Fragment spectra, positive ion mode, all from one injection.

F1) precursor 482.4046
57.0704 19 C4H9+
71.0858 17 C5H11+
80.9481 4
85.1014 11 C6H13+
89.0597 100
133.0859 66
134.0895 3
177.1121 21
195.1227 5 C8H19O5+
239.1482 3
283.1746 40 C12H27O7+
284.1785 3
465.3755 8
Assignment: C25H56NO7+; most likely C25H52O7 as [M+NH4]+. No structure assigned. Likely class: Organooxygen compounds. Estimated probability 0.86. Elutes at 5.1 min.
Chance of each structure for C25H52O7 [M+NH4]+: CCCCCCCCCCCCCOCCOCCOCCOCCOCCOCCO 0.27; CCCCCCCCCCCC(C)OCCOCCOCCOCCOCCOCCO (in silico) 0.08; something else 0.65

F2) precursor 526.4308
57.0703 36 C4H9+
59.0496 3
69.0702 3
71.0858 40 C5H11+
80.9483 4
85.1011 23 C6H13+
87.0442 3
89.0597 100
90.0629 2
99.1167 3
117.0912 2
133.0860 75
134.0899 3
177.1124 18
221.1386 3
239.1480 3
283.1758 4
304.8276 2
327.2007 22 C14H31O8+
447.3485 4
509.4072 4
510.4153 2
Assignment: [M+NH4]+ of C27H56O8; a weak lead is CCCCCCCCCCCCCOCCOCCOCCOCCOCCOCCOCCO or something close to it. Estimated probability 0.70. Elutes at 4.9 min.
Chance of each structure for C27H56O8 [M+NH4]+: CCCCCCCCCCCCCOCCOCCOCCOCCOCCOCCOCCO 0.70; CC(C)CCCCCCCCCCOCCOCCOCCOCCOCCOCCOCCO 0.04; something else 0.26

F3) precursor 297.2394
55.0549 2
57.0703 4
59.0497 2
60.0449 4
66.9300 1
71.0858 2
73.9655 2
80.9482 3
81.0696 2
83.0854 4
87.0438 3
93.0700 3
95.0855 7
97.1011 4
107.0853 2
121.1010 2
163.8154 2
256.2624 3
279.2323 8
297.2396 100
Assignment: Small ions: 97.1011 C7H13+, 95.0855 C7H11+, 93.0700 C7H9+, 87.0438 C4H7O2+, 83.0854 C6H11+, 81.0696 C6H9+, 71.0858 C5H11+, 60.0449 C2H6NO+, 59.0497 C3H7O+, 57.0703 C4H9+, 55.0549 C4H7+. Elutes at 5.0 min.

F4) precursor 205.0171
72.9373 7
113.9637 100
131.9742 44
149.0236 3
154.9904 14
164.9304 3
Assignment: Likely inorganic or metal-containing ion. Estimated probability 0.80. Elutes at 5.2 min.

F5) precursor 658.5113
57.0704 25 C4H9+
71.0857 25 C5H11+
73.0285 2
73.0648 7 C4H9O+
85.1012 18 C6H13+
87.0440 7 C4H7O2+
89.0597 100 C4H9O2+
90.0631 2
117.0910 8 C6H13O2+
133.0860 57 C6H13O3+
177.1122 15 C8H17O4+
271.2617 3
447.3454 2
Assignment: [M+NH4]+ of C33H68O11; a weak lead is C13-Alcohol-10-ethoxylate, CCCCCCCCCCCCCOCCOCCOCCOCCOCCOCCOCCOCCOCCOCCO or something close to it. Likely class: Organooxygen compounds. Estimated probability 0.52. Elutes at 5.1 min.
Chance of each structure for C33H68O11 [M+NH4]+: C13-Alcohol-10-ethoxylate, CCCCCCCCCCCCCOCCOCCOCCOCCOCCOCCOCCOCCOCCOCCO 0.38; CC(C)CCCCCCCCCCOCCOCCOCCOCCOCCOCCOCCOCCOCCOCCO 0.04; something else 0.58

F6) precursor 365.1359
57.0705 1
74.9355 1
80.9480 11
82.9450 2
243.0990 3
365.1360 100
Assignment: Ion formula probably C20H22NaO5+. Another ion of the same compound would help confirm this. Elutes at 5.2 min.

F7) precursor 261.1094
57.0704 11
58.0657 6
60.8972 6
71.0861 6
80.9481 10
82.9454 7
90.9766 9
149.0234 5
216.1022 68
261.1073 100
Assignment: Small ions: 71.0861 C5H11+, 58.0657 C3H8N+, 57.0704 C4H9+. Elutes at 5.1 min.

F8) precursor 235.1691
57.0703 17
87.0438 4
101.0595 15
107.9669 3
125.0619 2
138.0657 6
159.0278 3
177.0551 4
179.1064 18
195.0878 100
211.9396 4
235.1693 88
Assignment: Composition C15H23O2+; not identified further. Elutes at 5.3 min.

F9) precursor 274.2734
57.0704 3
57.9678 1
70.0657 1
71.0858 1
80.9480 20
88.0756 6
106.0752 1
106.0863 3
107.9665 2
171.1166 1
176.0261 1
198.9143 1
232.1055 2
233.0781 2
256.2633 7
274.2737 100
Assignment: Composition C16H36NO2+; not identified further. Elutes at 5.2 min.

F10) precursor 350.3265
57.0703 31 C4H9+
71.0858 27 C5H11+
85.1012 17 C6H13+
89.0597 86
90.0631 3
99.1168 2
107.0702 6 C4H11O3+
133.0859 16
151.0965 100 C6H15O4+
152.1001 5
333.2991 4
Assignment: [M+NH4]+ of C19H40O4; a weak lead is 2-[2-(2-tridecoxyethoxy)ethoxy]ethanol, CCCCCCCCCCCCCOCCOCCOCCO or something close to it. Likely class: Organooxygen compounds. Estimated probability 0.59. Elutes at 5.1 min.
Chance of each structure for C19H40O4 [M+NH4]+: 2-[2-(2-tridecoxyethoxy)ethoxy]ethanol, CCCCCCCCCCCCCOCCOCCOCCO 0.59; 2-[2-[2-(11-methyldodecoxy)ethoxy]ethoxy]ethanol, CC(C)CCCCCCCCCCOCCOCCOCCO 0.07; something else 0.34

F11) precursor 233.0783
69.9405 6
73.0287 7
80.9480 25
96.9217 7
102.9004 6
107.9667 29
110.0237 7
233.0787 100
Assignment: Ion formula probably C11H14NaO4+. Another ion of the same compound would help confirm this. Elutes at 5.1 min.

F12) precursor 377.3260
57.0704 61 C4H9+
71.0858 54 C5H11+
80.9480 9
85.1013 33 C6H13+
89.0598 87
90.0631 2
99.1168 2
107.0702 7 C4H11O3+
133.0859 39
151.0966 10 C6H15O4+
156.1382 2
177.1123 9
195.1227 53 C8H19O5+
196.1258 3
207.8109 2
336.1206 66
337.1030 100
Assignment: Composition C21H45O5+; not identified further. Likely class: Organooxygen compounds. Estimated probability 0.99. Elutes at 5.0 min.

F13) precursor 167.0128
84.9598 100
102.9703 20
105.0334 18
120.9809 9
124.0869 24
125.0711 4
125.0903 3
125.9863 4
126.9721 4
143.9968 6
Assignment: Likely calcium adduct ion: CaC5H7N2O2+. Estimated probability 0.89. Elutes at 5.1 min.

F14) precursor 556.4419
57.0703 21 C4H9+
71.0858 23 C5H11+
73.0651 7 C4H9O+
85.1013 15 C6H13+
87.0441 8 C4H7O2+
89.0597 100 C4H9O2+
90.0632 3
99.1168 4
111.1170 4
117.0909 5 C6H13O2+
133.0859 53 C6H13O3+
177.1123 17 C8H17O4+
257.2467 5 C16H33O2+
283.1758 4
301.2726 3
371.2280 4 C16H35O9+
447.3456 4
539.4152 5 C28H59O9+
Assignment: [M+NH4]+ of C28H58O9; probably Octaethylene glycol monododecyl ether, CCCCCCCCCCCCOCCOCCOCCOCCOCCOCCOCCOCCO or a near isomer. Likely class: Organooxygen compounds. Estimated probability 0.74. Elutes at 4.9 min.
Chance of each structure for C28H58O9 [M+NH4]+: Octaethylene glycol monododecyl ether, CCCCCCCCCCCCOCCOCCOCCOCCOCCOCCOCCOCCO 0.74; something else 0.26

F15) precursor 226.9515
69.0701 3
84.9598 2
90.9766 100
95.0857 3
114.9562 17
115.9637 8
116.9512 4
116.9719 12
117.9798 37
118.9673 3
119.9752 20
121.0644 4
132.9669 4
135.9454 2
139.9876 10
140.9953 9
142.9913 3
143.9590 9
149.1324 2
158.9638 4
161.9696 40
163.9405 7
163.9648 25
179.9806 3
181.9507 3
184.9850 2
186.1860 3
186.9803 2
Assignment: Likely inorganic or metal-containing ion. Estimated probability 0.80. Elutes at 5.2 min.

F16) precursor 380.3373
57.0704 10 C4H9+
59.0497 2
68.0689 2
71.0858 11 C5H11+
80.9481 18
85.1013 5 C6H13+
89.0597 100
99.0804 3
107.0702 5 C4H11O3+
107.9672 2
129.0482 4
133.0859 36
151.0963 9 C6H15O4+
177.1125 11
195.1227 81 C8H19O5+
196.1256 3
249.9116 2
250.0502 2
317.0940 3
329.2805 2
363.3118 5 C20H43O5+
377.3641 2
Assignment: [M+NH4]+ of C20H42O5; a weak lead is 3,6,9,12-Tetraoxatetracosan-1-ol, CCCCCCCCCCCCOCCOCCOCCOCCO or something close to it. Likely class: Organooxygen compounds. Estimated probability 0.68. Elutes at 4.9 min.
Chance of each structure for C20H42O5 [M+NH4]+: 3,6,9,12-Tetraoxatetracosan-1-ol, CCCCCCCCCCCCOCCOCCOCCOCCO 0.68; 2-[2-[2-(2-dodecan-2-yloxyethoxy)ethoxy]ethoxy]ethanol, CCCCCCCCCCC(C)OCCOCCOCCOCCO 0.09; 2-[2-[2-(2-dodecan-3-yloxyethoxy)ethoxy]ethoxy]ethanol, CCCCCCCCCC(CC)OCCOCCOCCOCCO 0.06; something else 0.17

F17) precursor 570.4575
57.0704 22 C4H9+
69.0702 2
71.0859 21 C5H11+
73.0651 6 C4H9O+
80.9481 2
85.1013 15 C6H13+
87.0442 6 C4H7O2+
89.0598 100 C4H9O2+
97.1013 3
107.0702 3
117.0912 5 C6H13O2+
133.0860 51 C6H13O3+
177.1126 15 C8H17O4+
183.2108 3
221.1385 3
271.2625 3
315.2892 3
371.2281 6 C16H35O9+
447.3485 3
553.4310 3
Assignment: [M+NH4]+ of C29H60O9; a weak lead is CCCCCCCCCCCCCOCCOCCOCCOCCOCCOCCOCCOCCO or something close to it. Estimated probability 0.52. Elutes at 5.1 min.
Chance of each structure for C29H60O9 [M+NH4]+: CCCCCCCCCCCCCOCCOCCOCCOCCOCCOCCOCCOCCO 0.41; CC(C)CCCCCCCCCCOCCOCCOCCOCCOCCOCCOCCOCCO 0.10; something else 0.49

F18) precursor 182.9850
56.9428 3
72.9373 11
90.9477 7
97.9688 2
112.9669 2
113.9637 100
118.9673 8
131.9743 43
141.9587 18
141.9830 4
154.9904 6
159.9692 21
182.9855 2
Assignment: Likely inorganic or metal-containing ion. Estimated probability 0.80. Elutes at 5.0 min.

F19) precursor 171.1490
55.0547 4 C4H7+
57.0704 2
69.0702 3
72.0446 48 C3H6NO+
83.0857 16 C6H11+ (piece *C1CCCCC1)
88.0393 20
88.0763 2
88.9080 2
88.9526 2
89.0710 72 C3H9N2O+
89.9402 2
93.0699 2
102.0912 2
107.0859 2
128.1436 2
130.0610 17
130.0866 8
130.1588 2
130.9330 2
130.9660 2
135.1165 2
148.9773 11
153.0909 4
171.1492 100 precursor
Assignment: Likely 3-Cyclohexyl-1,1-dimethylurea, CN(C)C(=O)NC1CCCCC1 (C9H18N2O, [M+H]+). Estimated probability 0.72. Elutes at 5.2 min.
Chance of each structure for C9H18N2O [M+H]+: 3-Cyclohexyl-1,1-dimethylurea, CN(C)C(=O)NC1CCCCC1 0.72; something else 0.28

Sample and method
Sample origin: Leptospira
Instrument: Q Exactive
Preparation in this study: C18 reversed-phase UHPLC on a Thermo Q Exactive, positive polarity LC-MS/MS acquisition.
Run type: standard
Method: C18 RP-UHPLC Q Exactive positive mode
Material: standard mix
Keywords: Metabolomics, Leptospira
MassIVE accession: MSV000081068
